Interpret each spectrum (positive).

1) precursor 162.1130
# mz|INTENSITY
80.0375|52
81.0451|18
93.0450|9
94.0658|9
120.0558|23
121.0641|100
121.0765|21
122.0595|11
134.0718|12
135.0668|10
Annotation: Composition C7H16NO3+; not identified further. This scan alone may not settle the call. Much of the strong signal is not assigned to this ion. Retention 660 s.

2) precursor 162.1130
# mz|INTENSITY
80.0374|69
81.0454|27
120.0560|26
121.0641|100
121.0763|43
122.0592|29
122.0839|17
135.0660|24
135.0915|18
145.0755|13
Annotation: Composition C7H16NO3+; not identified further. This scan alone may not settle the call. Much of the strong signal is not assigned to this ion. Retention 661 s.

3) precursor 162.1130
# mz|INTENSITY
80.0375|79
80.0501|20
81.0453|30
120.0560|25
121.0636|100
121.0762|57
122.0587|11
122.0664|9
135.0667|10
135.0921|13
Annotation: Composition C7H16NO3+; not identified further. This scan alone may not settle the call. Much of the strong signal is not assigned to this ion. Retention 662 s.

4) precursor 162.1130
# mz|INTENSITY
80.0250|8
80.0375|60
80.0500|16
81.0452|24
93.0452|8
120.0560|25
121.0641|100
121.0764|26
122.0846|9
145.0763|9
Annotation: Composition C7H16NO3+; not identified further. This scan alone may not settle the call. Much of the strong signal is not assigned to this ion. Retention 662 s.

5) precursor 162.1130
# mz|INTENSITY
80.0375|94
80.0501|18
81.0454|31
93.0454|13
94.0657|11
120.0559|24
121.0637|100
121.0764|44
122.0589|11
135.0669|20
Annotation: Composition C7H16NO3+; not identified further. This scan alone may not settle the call. Much of the strong signal is not assigned to this ion. Retention 663 s.

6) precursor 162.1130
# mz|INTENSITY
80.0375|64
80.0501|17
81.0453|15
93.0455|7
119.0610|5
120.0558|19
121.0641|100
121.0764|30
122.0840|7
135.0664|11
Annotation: Composition C7H16NO3+; not identified further. This scan alone may not settle the call. Much of the strong signal is not assigned to this ion. Retention 664 s.

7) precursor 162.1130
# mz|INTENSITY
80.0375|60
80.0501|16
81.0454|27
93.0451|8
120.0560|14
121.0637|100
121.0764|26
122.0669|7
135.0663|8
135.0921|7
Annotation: Composition C7H16NO3+; not identified further. This scan alone may not settle the call. Much of the strong signal is not assigned to this ion. Retention 665 s.

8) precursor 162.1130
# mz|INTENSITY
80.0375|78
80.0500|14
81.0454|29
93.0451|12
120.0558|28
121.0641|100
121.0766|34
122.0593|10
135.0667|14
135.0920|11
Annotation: Composition C7H16NO3+; not identified further. This scan alone may not settle the call. Much of the strong signal is not assigned to this ion. Retention 665 s.

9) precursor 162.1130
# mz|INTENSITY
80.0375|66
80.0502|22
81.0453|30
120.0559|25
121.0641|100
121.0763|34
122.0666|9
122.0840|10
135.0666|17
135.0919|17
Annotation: Composition C7H16NO3+; not identified further. This scan alone may not settle the call. Much of the strong signal is not assigned to this ion. Retention 666 s.

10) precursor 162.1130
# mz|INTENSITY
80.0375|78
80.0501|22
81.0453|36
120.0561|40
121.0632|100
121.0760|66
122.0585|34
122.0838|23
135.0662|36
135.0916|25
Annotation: Composition C7H16NO3+; not identified further. This scan alone may not settle the call. Much of the strong signal is not assigned to this ion. Retention 667 s.

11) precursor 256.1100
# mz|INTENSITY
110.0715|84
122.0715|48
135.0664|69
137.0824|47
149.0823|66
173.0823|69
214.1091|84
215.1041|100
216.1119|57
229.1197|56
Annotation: Likely magnesium adduct ion: MgC18H16+. Estimated probability 0.51. Retention 667 s.

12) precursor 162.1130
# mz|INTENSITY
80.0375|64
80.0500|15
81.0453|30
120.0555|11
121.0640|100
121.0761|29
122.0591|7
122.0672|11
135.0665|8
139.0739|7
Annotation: Composition C7H16NO3+; not identified further. This scan alone may not settle the call. Much of the strong signal is not assigned to this ion. Retention 667 s.

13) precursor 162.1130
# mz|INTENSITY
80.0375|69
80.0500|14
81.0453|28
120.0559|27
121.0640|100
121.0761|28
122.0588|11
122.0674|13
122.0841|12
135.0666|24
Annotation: Composition C7H16NO3+; not identified further. This scan alone may not settle the call. Much of the strong signal is not assigned to this ion. Retention 668 s.

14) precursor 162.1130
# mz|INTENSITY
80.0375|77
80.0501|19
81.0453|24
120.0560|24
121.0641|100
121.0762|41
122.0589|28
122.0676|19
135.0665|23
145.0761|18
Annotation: Composition C7H16NO3+; not identified further. This scan alone may not settle the call. Much of the strong signal is not assigned to this ion. Retention 669 s.

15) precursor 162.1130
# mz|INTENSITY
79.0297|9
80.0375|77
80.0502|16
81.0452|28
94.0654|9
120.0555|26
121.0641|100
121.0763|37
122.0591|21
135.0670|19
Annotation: Composition C7H16NO3+; not identified further. This scan alone may not settle the call. Much of the strong signal is not assigned to this ion. Retention 669 s.

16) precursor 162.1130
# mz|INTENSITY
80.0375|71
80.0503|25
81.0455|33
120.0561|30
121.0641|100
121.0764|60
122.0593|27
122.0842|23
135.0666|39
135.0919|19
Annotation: Composition C7H16NO3+; not identified further. This scan alone may not settle the call. Much of the strong signal is not assigned to this ion. Retention 670 s.

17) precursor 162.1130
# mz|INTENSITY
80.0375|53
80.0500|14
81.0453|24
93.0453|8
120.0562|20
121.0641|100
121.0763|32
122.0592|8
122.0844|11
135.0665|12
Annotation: Composition C7H16NO3+; not identified further. This scan alone may not settle the call. Much of the strong signal is not assigned to this ion. Retention 670 s.

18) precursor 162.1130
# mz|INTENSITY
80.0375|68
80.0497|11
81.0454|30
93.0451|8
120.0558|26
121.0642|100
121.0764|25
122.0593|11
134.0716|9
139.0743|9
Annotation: Composition C7H16NO3+; not identified further. This scan alone may not settle the call. Much of the strong signal is not assigned to this ion. Retention 671 s.

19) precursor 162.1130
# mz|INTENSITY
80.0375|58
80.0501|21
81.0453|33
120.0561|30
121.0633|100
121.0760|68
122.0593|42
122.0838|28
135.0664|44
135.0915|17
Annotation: Composition C7H16NO3+; not identified further. This scan alone may not settle the call. Much of the strong signal is not assigned to this ion. Retention 672 s.

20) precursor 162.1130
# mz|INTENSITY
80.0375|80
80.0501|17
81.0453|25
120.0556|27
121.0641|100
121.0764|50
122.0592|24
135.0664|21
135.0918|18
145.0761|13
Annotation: Composition C7H16NO3+; not identified further. This scan alone may not settle the call. Much of the strong signal is not assigned to this ion. Retention 672 s.

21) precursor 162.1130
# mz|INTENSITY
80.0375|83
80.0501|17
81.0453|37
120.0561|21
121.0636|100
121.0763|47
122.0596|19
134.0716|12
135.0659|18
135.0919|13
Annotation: Composition C7H16NO3+; not identified further. This scan alone may not settle the call. Much of the strong signal is not assigned to this ion. Retention 673 s.

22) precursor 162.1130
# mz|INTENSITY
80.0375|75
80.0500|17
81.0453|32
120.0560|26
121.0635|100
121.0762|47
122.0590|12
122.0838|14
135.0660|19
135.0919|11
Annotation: Composition C7H16NO3+; not identified further. This scan alone may not settle the call. Much of the strong signal is not assigned to this ion. Retention 674 s.

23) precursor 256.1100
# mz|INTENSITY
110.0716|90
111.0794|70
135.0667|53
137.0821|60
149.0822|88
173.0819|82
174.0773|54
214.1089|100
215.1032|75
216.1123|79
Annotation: No annotation. Retention 674 s.

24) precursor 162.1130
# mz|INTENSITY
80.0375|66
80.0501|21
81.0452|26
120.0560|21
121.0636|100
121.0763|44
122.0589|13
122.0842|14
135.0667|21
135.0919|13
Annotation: Composition C7H16NO3+; not identified further. This scan alone may not settle the call. Much of the strong signal is not assigned to this ion. Retention 674 s.

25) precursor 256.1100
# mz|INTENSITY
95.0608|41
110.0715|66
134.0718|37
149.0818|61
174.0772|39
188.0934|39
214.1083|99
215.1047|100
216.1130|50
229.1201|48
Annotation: Small ions: 95.0608 C5H7N2+. Retention 675 s.

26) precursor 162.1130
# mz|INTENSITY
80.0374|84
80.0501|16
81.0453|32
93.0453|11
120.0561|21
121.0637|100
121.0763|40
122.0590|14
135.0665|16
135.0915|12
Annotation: Composition C7H16NO3+; not identified further. This scan alone may not settle the call. Much of the strong signal is not assigned to this ion. Retention 675 s.

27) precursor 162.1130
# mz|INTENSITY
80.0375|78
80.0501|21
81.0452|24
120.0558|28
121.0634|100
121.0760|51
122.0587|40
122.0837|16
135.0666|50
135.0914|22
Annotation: Composition C7H16NO3+; not identified further. This scan alone may not settle the call. Much of the strong signal is not assigned to this ion. Retention 675 s.

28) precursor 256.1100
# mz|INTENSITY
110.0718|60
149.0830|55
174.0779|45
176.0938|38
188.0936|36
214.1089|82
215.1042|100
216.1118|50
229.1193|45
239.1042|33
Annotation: Formula candidates: C14H14N3O2+ 0.24. Retention 676 s.

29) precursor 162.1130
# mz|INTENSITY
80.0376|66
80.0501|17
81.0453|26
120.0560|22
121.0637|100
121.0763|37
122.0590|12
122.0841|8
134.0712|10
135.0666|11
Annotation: Composition C7H16NO3+; not identified further. This scan alone may not settle the call. Much of the strong signal is not assigned to this ion. Retention 676 s.

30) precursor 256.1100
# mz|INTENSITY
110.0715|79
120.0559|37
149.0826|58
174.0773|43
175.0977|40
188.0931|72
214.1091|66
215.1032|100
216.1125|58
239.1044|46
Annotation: Unassigned. Retention 677 s.

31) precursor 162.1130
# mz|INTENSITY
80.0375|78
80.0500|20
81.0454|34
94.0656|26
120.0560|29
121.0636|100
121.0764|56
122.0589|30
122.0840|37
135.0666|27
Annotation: Composition C7H16NO3+; not identified further. This scan alone may not settle the call. Much of the strong signal is not assigned to this ion. Retention 677 s.

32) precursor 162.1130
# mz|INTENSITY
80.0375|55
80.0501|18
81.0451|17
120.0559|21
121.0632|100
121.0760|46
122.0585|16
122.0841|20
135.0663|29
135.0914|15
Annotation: Composition C7H16NO3+; not identified further. This scan alone may not settle the call. Much of the strong signal is not assigned to this ion. Retention 677 s.

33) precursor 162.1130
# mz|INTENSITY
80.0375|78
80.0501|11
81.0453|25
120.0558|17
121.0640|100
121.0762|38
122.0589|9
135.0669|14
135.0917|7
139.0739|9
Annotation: Composition C7H16NO3+; not identified further. This scan alone may not settle the call. Much of the strong signal is not assigned to this ion. Retention 678 s.

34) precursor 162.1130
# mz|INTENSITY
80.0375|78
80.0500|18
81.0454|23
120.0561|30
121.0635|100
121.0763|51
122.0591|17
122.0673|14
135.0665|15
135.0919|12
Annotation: Composition C7H16NO3+; not identified further. This scan alone may not settle the call. Much of the strong signal is not assigned to this ion. Retention 679 s.

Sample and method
Source given for the study: chemicals
Mass spectrometer: Q Exactive Plus
Study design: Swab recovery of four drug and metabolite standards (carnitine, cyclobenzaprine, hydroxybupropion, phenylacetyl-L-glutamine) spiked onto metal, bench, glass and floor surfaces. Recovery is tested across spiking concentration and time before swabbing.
This injection: material: hydroxybupropion; dose: 0.01 uM; setting: Metal surface; time: 20160 min
Title: Swabbing Project Massive Documents data
Keywords: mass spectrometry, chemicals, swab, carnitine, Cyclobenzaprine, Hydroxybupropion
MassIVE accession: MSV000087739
